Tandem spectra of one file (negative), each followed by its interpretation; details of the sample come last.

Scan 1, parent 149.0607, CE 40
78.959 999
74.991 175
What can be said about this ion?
Ion formula probably C9H9O2-. A better scan would help confirm this. Much of the strong signal is not assigned to this ion. The spectrum may be mixed. Retention 2.5 min.

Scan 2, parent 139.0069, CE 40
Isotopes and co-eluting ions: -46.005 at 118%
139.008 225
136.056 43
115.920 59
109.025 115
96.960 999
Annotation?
Ion formula probably C3H7O4S-. Retention 2.4 min.
Fragment ions: 96.960 = HO4S- (C3H6 lost); 139.008 = C3H7O4S- precursor

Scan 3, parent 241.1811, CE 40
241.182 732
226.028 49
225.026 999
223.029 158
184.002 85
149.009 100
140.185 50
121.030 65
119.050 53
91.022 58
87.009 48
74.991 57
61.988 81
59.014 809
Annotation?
Ion formula probably C14H25O3-. The spectrum may be mixed. Retention 2.4 min.

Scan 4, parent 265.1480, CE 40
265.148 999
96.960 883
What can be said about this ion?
Likely Dodecyl sulfate, CCCCCCCCCCCCOS(=O)(=O)O or a close isomer (C12H26O4S, [M-H]-). Likely class: Organic sulfuric acids and derivatives. Retention 2.4 min.
Candidates for C12H26O4S [M-H]-, with the chance of each: 46% Dodecyl sulfate, CCCCCCCCCCCCOS(=O)(=O)O; 54% none of these
Fragment ions: 96.960 = HO4S-; 265.148 = C12H25O4S- precursor

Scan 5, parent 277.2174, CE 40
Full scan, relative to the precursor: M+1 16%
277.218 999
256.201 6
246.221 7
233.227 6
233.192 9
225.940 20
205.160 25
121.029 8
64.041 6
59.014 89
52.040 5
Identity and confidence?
Likely formula C18H30O2 ([M-H]-, ion C18H29O2-). Likely class: Fatty Acyls. Retention 2.5 min.
Fragment ions: 59.014 = C2H3O2-; 121.029 = C7H5O2-; 205.160 = C14H21O- (C4H8O lost); 233.192 = C16H25O- (C2H4O lost); 233.227 = C17H29- (CO2 lost); 277.218 = C18H29O2- precursor

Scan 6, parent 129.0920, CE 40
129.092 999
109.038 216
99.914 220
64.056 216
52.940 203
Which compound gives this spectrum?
Ion formula probably C7H13O2-. The spectrum may be mixed. Retention 2.4 min.

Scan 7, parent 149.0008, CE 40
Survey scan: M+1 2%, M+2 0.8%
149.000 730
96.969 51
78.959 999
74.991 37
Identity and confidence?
Ion formula probably C4H6O4P-. A better scan would help confirm this. Retention 2.0 min.
Fragment ions: 78.959 = O3P- (C4H6O lost); 96.969 = H2O4P- (C4H4 lost); 149.000 = C4H6O4P- precursor

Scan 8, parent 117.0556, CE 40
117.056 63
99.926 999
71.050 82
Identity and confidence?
Ion formula probably C5H9O3-. A better scan would help confirm this. The spectrum may be mixed. Retention 1.9 min.

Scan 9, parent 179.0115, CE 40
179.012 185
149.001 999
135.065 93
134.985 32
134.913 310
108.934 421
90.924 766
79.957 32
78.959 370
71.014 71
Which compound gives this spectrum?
Neutral losses: CH2O to 149.001. The spectrum may be mixed. Retention 2.0 min.

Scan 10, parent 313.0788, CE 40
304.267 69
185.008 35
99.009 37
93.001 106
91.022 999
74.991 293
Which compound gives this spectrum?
Ranked ion formulas (unconfirmed): C11H21O6S2- 0.43. Retention 2.5 min.

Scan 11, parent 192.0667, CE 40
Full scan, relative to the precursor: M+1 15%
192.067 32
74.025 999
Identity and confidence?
Tentatively Phenylacetylglycine, O=C(O)CNC(=O)Cc1ccccc1 (C10H11NO3, [M-H]-). Retention 1.9 min.
Candidates for C10H11NO3 [M-H]-, with the chance of each: 54% Phenylacetylglycine, O=C(O)CNC(=O)Cc1ccccc1; 46% none of these
Fragment ions: 74.025 = C2H4NO2-; 192.067 = C10H10NO3- precursor

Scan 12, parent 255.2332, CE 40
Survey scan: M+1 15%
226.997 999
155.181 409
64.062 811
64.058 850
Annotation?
Composition C16H31O2-; not identified further. May be an in-source fragment. Much of the strong signal is not assigned to this ion. Retention 2.4 min.

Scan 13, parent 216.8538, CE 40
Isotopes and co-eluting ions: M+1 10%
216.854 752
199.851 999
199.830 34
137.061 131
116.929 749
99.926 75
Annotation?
Reads as inorganic or metal-containing ion. Retention 2.2 min.

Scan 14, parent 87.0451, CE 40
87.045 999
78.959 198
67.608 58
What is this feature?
Ion formula probably C4H7O2-. This ion alone may not settle the call. Retention 2.1 min.

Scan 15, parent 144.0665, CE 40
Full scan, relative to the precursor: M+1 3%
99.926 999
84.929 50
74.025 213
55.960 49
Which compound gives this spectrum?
Ion formula probably C6H10NO3-. A better scan would help confirm this. Much of the strong signal is not assigned to this ion. Retention 2.0 min.

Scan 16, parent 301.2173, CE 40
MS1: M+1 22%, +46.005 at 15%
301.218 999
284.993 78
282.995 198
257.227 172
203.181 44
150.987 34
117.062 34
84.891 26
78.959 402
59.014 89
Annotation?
Composition C20H29O2-; not identified further. Retention 2.5 min.

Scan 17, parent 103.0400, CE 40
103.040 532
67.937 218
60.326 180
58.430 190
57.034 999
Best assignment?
Composition C4H7O3-; not identified further. A better scan would help confirm this. Retention 2.4 min.
Fragment ions: 57.034 = C3H5O- (CH2O2 lost); 103.040 = C4H7O3- precursor

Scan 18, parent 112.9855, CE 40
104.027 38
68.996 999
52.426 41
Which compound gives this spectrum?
[M-H]- of C2HF3O2, probably Trifluoroacetic acid, O=C(O)C(F)(F)F. Likely class: Carboxylic acids and derivatives. A better scan would help confirm this. Retention 2.4 min.
Candidates for C2HF3O2 [M-H]-, with the chance of each: 72% Trifluoroacetic acid, O=C(O)C(F)(F)F; 28% none of these
Fragment ions: 68.996 = CF3- (CO2 lost)

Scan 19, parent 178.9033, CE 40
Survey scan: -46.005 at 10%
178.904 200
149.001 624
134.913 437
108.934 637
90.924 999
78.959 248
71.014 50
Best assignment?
Neutral losses: CO2 to 134.913. Retention 2.0 min.

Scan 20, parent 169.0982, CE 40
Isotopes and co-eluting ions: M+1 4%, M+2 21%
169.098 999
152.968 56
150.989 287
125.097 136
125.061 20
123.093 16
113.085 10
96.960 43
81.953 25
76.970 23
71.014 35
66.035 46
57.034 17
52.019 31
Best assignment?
Ion formula probably C8H13N2O2-. The call may need more than this one scan. Retention 2.0 min.

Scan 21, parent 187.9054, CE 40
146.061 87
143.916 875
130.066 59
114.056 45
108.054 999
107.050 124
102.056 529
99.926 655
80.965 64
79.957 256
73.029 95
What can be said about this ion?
Neutral losses: CO2 to 143.916. Retention 2.2 min.

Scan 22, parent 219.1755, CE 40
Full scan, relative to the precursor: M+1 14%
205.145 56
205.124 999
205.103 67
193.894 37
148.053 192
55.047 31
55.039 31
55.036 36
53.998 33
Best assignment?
Ion formula probably C15H23O-. Much of the strong signal is not assigned to this ion. Retention 2.1 min.

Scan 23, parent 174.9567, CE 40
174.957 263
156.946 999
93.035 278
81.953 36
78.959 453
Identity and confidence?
Tentatively Medronic acid, O=P(O)(O)CP(=O)(O)O (CH6O6P2, [M-H]-). Likely class: Organic phosphonic acids and derivatives. Retention 2.0 min.
Candidates for CH6O6P2 [M-H]-, with the chance of each: 65% Medronic acid, O=P(O)(O)CP(=O)(O)O; 11% [hydroxy(hydroxymethyl)phosphoryl]phosphonic acid, O=P(O)(O)P(=O)(O)CO; 4% methyl(phosphonooxy)phosphinic acid, CP(=O)(O)OP(=O)(O)O; 20% none of these
Fragment ions: 78.959 = O3P- (CH5O3P lost); 156.946 = CH3O5P2- (H2O lost); 174.957 = CH5O6P2- precursor

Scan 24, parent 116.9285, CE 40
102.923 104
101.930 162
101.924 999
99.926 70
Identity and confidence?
Reads as inorganic or metal-containing ion. Retention 2.0 min.

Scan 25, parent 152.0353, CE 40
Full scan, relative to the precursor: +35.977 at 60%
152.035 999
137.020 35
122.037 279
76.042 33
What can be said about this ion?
Likely formula C7H7NO3 ([M-H]-, ion C7H6NO3-). Retention 2.1 min.

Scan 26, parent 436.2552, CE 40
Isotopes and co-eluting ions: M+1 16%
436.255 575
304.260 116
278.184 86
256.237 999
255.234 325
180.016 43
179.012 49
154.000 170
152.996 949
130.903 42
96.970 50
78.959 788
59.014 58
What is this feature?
Composition C21H40O7P-; not identified further. Likely class: Glycerophospholipids. The selected precursor is its M+1 isotope peak. Retention 2.1 min.

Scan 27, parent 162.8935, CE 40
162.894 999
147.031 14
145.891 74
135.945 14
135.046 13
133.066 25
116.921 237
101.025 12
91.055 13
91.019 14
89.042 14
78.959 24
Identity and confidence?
No annotation. The spectrum may be mixed. Retention 2.1 min.

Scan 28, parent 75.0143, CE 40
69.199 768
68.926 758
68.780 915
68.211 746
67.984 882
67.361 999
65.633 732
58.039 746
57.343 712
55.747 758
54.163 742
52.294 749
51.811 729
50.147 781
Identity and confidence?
Reads as inorganic or metal-containing ion. The spectrum may be mixed. Retention 2.1 min.

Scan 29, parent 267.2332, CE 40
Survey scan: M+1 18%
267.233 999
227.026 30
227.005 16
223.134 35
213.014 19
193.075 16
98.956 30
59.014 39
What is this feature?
Ion formula probably C17H31O2-. Retention 2.4 min.

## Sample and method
Mass spectrometer: Thermo Q Exactive HF-X Orbitrap
Preparation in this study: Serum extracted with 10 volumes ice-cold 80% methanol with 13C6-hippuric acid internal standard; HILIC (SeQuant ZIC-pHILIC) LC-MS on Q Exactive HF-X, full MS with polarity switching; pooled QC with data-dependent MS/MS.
Method: negative ion data-dependent MS/MS
Run type: pooled QC
Run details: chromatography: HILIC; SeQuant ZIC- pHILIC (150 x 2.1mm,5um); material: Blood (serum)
Data set: Aromatic Microbial Metabolite Hippuric Acid Potentiates Pro-Inflammatory Responses in Macrophages through TLR-MyD88 Signaling and Lipid Remodeling - Non-targeted metabolomics of C57BL/6 mice infected with Escherichia coli
